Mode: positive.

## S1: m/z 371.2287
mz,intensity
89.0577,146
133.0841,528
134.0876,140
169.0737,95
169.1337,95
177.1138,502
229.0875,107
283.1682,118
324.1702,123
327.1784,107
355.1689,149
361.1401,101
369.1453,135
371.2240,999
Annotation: Composition C16H35O9+; not identified further. A better scan would help confirm this. Elutes at 2.4 min.

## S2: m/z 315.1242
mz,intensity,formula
105.0321,102,C7H5O+ benzoyl
145.0509,19,
149.0594,999,C9H9O2+ loss of C9H10O3
150.0617,215,
151.0652,25,
185.0762,28,
191.0689,15,
193.0992,16,
223.0671,18,
261.0657,35,
269.0801,15,
288.9479,17,
288.9811,17,
299.1039,21,
Annotation: Likely Diethylene glycol dibenzoate, O=C(OCCOCCOC(=O)c1ccccc1)c1ccccc1 (C18H18O5, [M+H]+). Estimated probability 0.87. Elutes at 1.8 min.
Ranked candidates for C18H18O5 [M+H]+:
  Diethylene glycol dibenzoate, O=C(OCCOCCOC(=O)c1ccccc1)c1ccccc1 0.87
  something else 0.13

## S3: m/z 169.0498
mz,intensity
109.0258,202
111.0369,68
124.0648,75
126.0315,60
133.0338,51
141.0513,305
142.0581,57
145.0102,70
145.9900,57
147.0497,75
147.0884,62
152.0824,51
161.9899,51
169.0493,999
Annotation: Likely formula C8H8O4 ([M+H]+, ion C8H9O4+). Elutes at 2.1 min.

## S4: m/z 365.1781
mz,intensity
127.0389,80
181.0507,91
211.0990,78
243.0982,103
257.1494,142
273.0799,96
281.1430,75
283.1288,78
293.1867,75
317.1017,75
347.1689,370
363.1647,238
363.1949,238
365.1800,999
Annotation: Losses from the precursor: H2O to 347.1689. No confident formula. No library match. Elutes at 2.2 min.

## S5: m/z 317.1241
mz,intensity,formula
124.0736,44,
149.0588,999,C9H9O2+ loss of C5H12O6
150.0622,170,
167.0693,49,C9H11O3+ loss of C5H10O5
173.1300,71,
182.0511,58,
186.0759,63,
197.0815,257,C10H13O4+ loss of C4H8O4
209.0798,230,C11H13O4+ loss of C3H8O4
223.1044,39,
227.0957,117,
251.0947,47,
281.1059,118,
315.2134,45,
Annotation: Likely formula C14H20O8 ([M+H]+, ion C14H21O8+). Estimated probability 0.77. Elutes at 2.3 min.

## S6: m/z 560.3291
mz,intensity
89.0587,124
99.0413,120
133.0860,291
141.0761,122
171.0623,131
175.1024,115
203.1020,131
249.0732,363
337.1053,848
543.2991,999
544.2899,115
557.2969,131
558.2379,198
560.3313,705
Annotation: Losses from the precursor: NH3 to 543.2991. Fragments with one fitting formula: 89.0587 C4H9O2+. No confident formula. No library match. Elutes at 2.6 min.

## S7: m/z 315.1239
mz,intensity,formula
105.0309,141,
149.0588,999,C9H9O2+ loss of C9H10O3
150.0614,172,
152.0276,18,
172.1321,16,
204.0843,23,
241.0608,16,
248.8973,24,
256.8918,22,
268.9380,18,
269.0705,29,
277.0916,17,
280.0113,20,
293.8978,22,
Annotation: Likely Diethylene glycol dibenzoate, O=C(OCCOCCOC(=O)c1ccccc1)c1ccccc1 (C18H18O5, [M+H]+). A better scan would help confirm this. Estimated probability 0.86. Elutes at 1.0 min.
Ranked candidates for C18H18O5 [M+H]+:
  Diethylene glycol dibenzoate, O=C(OCCOCCOC(=O)c1ccccc1)c1ccccc1 0.86
  something else 0.14

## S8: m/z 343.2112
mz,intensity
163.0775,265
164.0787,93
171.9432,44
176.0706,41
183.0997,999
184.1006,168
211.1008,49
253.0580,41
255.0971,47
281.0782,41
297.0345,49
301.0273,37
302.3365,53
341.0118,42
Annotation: Composition C16H32NaO6+; not identified further. A better scan would help confirm this. Estimated probability 0.91. Elutes at 1.5 min.

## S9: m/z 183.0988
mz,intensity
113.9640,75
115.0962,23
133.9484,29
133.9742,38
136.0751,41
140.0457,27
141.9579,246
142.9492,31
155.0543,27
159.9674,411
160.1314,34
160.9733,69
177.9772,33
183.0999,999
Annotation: Reads as inorganic or metal-containing ion. Estimated probability 0.80. Elutes at 1.4 min.

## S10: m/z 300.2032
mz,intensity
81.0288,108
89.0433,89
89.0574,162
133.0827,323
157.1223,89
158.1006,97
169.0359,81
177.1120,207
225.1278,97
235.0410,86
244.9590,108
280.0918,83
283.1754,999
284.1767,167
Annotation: Ion formula probably C12H30NO7+. This ion alone may not settle the call. Elutes at 2.2 min.

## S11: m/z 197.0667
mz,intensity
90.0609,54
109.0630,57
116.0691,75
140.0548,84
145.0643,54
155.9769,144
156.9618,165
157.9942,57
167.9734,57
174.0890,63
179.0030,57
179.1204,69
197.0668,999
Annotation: Composition C7H9N4O3+; not identified further. A better scan would help confirm this. Elutes at 1.3 min.

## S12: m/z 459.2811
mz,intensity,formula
87.0424,88,C4H7O2+
89.0573,564,
133.0844,999,C6H13O3+
134.0857,92,
135.0833,73,
157.0808,75,
177.1104,244,C8H17O4+
221.1366,123,C10H21O5+
293.0910,93,
310.1985,87,
415.2645,77,
424.2076,77,
457.1762,90,
459.2818,690,C20H43O11+ (precursor)
Annotation: Likely decaethylene glycol, OCCOCCOCCOCCOCCOCCOCCOCCOCCOCCO (C20H42O11, [M+H]+). Class: Organooxygen compounds. Estimated probability 0.82. Elutes at 2.5 min.
Ranked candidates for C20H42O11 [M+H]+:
  decaethylene glycol, OCCOCCOCCOCCOCCOCCOCCOCCOCCOCCO 0.82
  something else 0.18

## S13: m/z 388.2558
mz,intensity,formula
89.0573,310,
133.0850,271,
139.0424,108,
156.1012,95,C8H14NO2+
177.1124,316,
184.0289,89,
207.1025,104,C12H15O3+ loss of C8H20N3Na
207.1380,379,C13H19O2+ loss of C7H16N3NaO
208.1421,130,
283.1901,150,
285.1800,87,C17H26NaO2+ loss of C3H9N3O
368.1430,85,
371.2292,999,C20H32N2NaO3+ loss of NH3
372.2335,175,
Annotation: Likely CCOC(=O)N1CCCC(N2CCC(C(=O)NC3(C)CCC3)CC2)CC1 (C20H35N3O3, [M+Na]+). Estimated probability 0.79. Elutes at 2.4 min.
Ranked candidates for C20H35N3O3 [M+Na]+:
  CCOC(=O)N1CCCC(N2CCC(C(=O)NC3(C)CCC3)CC2)CC1 0.79
  something else 0.21

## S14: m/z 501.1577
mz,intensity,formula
180.0908,59,
187.1125,63,C13H15O+
215.1204,59,
222.1201,54,
283.0663,66,C9H15O10+
292.1464,59,
294.1205,57,
307.1429,69,
360.6548,56,
382.1441,79,
404.0977,56,
458.1710,64,
499.1718,83,
501.1582,999,C20H30NaO13+ (precursor)
Annotation: Ion formula probably C20H30NaO13+. A better scan would help confirm this. Estimated probability 0.75. Elutes at 2.2 min.

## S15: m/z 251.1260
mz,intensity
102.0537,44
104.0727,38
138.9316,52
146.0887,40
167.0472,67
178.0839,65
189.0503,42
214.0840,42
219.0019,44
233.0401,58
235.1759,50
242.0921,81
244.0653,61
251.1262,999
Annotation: Ion formula probably C14H19O4+. May be an in-source fragment. Elutes at 2.3 min.

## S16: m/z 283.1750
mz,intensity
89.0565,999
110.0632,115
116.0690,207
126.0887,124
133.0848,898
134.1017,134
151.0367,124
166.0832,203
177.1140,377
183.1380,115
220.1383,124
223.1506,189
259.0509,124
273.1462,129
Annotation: Composition C12H27O7+; not identified further. Elutes at 2.2 min.

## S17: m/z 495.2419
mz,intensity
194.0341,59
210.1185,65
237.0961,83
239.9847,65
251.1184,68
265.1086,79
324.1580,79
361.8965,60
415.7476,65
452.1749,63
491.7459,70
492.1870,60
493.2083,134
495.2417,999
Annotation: Ion formula probably C22H39O12+. A better scan would help confirm this. Elutes at 2.5 min.

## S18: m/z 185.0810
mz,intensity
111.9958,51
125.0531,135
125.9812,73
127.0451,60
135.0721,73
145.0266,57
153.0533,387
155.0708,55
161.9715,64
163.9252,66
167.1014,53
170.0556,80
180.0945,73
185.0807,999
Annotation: Composition C9H13O4+; not identified further. A better scan would help confirm this. Elutes at 2.2 min.

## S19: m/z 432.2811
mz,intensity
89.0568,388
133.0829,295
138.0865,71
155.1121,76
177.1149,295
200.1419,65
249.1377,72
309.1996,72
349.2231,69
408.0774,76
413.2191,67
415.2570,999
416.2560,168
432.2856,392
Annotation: Ion formula probably C18H42NO10+. This ion alone may not settle the call. Elutes at 2.5 min.

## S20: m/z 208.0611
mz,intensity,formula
96.0409,45,
105.0294,106,
113.0484,43,
147.0419,45,C9H7O2+ loss of CH3NO2
162.0059,46,
162.0544,999,C9H8NO2+ loss of CH2O2
163.0570,153,
173.1816,51,
176.9003,34,
184.9690,49,
185.0521,39,
190.0509,259,C10H8NO3+ loss of H2O
190.0845,66,
197.0242,42,
Annotation: Likely formula C10H9NO4 ([M+H]+, ion C10H10NO4+). A better scan would help confirm this. Estimated probability 0.92. Elutes at 2.1 min.

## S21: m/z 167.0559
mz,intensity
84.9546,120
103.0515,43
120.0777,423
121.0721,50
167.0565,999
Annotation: Ion formula probably C6H7N4O2+. This spectrum alone may not be enough to confirm it. Elutes at 0.6 min.

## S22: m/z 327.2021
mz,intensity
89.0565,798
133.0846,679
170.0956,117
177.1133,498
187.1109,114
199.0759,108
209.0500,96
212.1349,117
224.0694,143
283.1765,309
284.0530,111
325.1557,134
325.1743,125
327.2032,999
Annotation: Ion formula probably C14H31O8+. Elutes at 2.3 min.

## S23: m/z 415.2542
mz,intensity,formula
87.0401,54,
89.0563,903,
90.0588,62,
133.0842,999,C6H13O3+
134.0840,99,
177.1116,611,C8H17O4+
221.1375,87,C10H21O5+ loss of C8H18O5
239.1513,57,
270.1580,58,
283.1747,59,C12H27O7+ loss of C6H12O3
327.1960,68,
371.2257,126,C16H35O9+ loss of C2H4O
413.2004,75,
415.2550,788,C18H39O10+ (precursor)
Annotation: Likely Nonaethylene glycol, OCCOCCOCCOCCOCCOCCOCCOCCOCCO (C18H38O10, [M+H]+). A better scan would help confirm this. Estimated probability 0.90. Elutes at 2.5 min.
Ranked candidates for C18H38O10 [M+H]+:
  Nonaethylene glycol, OCCOCCOCCOCCOCCOCCOCCOCCOCCO 0.90
  something else 0.10

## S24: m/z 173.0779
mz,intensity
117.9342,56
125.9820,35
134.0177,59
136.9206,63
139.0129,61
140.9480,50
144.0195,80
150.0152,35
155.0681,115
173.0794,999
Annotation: Ion formula probably C6H14NaO4+. This ion alone may not settle the call. Elutes at 0.5 min.

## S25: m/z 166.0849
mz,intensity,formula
107.0830,29,
109.0581,34,
110.0336,29,
120.0790,999,C8H10N+ phenylalanine immonium
121.0812,54,
122.1313,23,
125.9854,16,
131.0465,85,
138.9535,19,
140.0014,20,
143.9946,41,
146.0376,22,
149.0549,67,
166.0860,365,C9H12NO2+ (precursor)
Annotation: Likely Phenylalanine, NC(Cc1ccccc1)C(=O)O (C9H11NO2, [M+H]+). A better scan would help confirm this. Estimated probability 0.86. Elutes at 0.6 min.
Ranked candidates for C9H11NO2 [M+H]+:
  Phenylalanine, NC(Cc1ccccc1)C(=O)O 0.86
  something else 0.14

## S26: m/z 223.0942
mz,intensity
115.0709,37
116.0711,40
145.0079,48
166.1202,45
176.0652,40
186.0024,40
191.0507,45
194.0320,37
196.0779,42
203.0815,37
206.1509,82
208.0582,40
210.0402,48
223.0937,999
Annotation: Ion formula probably C10H16NaO4+. A better scan would help confirm this. Elutes at 2.1 min.

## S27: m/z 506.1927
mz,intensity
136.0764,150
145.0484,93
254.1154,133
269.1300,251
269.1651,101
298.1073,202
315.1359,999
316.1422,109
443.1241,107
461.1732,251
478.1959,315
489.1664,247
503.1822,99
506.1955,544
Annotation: Ion formula probably C22H33O13+. The selected precursor is its M+1 isotope peak. Elutes at 2.4 min.

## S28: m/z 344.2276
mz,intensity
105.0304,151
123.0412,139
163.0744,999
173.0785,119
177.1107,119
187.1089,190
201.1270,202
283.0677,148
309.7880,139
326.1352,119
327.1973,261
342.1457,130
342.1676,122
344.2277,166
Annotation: Composition C14H34NO8+; not identified further. A better scan would help confirm this. Elutes at 2.3 min.

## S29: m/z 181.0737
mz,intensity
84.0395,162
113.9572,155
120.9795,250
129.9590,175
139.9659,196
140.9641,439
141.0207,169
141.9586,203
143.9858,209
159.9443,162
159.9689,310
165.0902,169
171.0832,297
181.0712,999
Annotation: Composition C7H9N4O2+; not identified further. A better scan would help confirm this. Some main peaks are unassigned, so the spectrum may be mixed. Elutes at 1.6 min.

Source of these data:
Organism or sample type: Homo sapiens
MS platform: maXis
Clinical group: healthy
Material: feces
Data set: DrugMetabolism
